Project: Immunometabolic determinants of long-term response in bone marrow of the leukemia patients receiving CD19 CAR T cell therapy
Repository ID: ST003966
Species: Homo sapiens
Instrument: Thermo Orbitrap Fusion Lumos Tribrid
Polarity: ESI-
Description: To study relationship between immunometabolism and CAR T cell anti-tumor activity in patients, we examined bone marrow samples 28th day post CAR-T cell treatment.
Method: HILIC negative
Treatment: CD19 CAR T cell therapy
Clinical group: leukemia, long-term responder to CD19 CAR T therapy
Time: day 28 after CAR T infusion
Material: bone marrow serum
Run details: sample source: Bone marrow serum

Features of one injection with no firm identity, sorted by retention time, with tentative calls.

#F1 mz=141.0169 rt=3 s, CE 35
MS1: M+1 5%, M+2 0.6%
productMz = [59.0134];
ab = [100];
assignment = ["C2H3O2-"]
Call: Composition C4H6NaO4-; not identified further. Another ion of the same compound would help confirm this. (p = 0.96)

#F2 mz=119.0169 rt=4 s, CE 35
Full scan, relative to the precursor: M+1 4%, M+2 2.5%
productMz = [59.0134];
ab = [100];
assignment = ["C2H3O2-"]
Call: Ion formula probably C4H7O2S-. Another ion of the same compound would help confirm this. (p = 0.80)

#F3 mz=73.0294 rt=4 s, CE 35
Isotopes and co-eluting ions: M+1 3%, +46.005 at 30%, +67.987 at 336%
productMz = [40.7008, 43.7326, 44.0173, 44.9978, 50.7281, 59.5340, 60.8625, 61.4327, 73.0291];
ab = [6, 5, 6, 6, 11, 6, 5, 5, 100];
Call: Composition C3H5O2-; not identified further. This scan alone may not settle the call.

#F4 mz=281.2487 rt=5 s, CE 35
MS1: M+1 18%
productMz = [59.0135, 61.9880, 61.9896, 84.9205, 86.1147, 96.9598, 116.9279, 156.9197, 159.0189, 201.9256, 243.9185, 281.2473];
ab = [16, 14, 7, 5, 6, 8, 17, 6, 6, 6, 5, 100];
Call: Ion formula probably C18H33O2-. This scan alone may not settle the call.

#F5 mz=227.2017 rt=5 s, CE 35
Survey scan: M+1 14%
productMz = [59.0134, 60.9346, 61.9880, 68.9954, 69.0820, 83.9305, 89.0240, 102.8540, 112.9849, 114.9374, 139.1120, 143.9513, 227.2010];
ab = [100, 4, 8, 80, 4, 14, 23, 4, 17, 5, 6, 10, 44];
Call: Likely formula C14H28O2 ([M-H]-, ion C14H27O2-).

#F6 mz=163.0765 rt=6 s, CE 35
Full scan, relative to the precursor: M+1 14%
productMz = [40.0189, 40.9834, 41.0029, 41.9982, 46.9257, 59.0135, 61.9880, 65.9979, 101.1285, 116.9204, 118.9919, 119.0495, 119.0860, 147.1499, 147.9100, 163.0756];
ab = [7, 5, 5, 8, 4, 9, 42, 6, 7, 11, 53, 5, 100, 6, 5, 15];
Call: Composition C10H11O2-; not identified further.

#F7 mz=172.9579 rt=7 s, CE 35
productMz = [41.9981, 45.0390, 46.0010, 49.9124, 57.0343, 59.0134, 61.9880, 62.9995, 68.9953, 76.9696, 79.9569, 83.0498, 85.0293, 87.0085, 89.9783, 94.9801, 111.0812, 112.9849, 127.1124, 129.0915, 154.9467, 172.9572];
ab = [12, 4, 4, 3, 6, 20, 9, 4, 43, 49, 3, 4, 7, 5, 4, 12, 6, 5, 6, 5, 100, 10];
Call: Reads as inorganic or metal-containing ion. (p = 0.80)

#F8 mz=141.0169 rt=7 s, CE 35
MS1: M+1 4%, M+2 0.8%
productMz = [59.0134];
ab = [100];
assignment = ["C2H3O2-"]
Call: Composition C4H6NaO4-; not identified further. Another ion of the same compound would help confirm this. (p = 0.93)
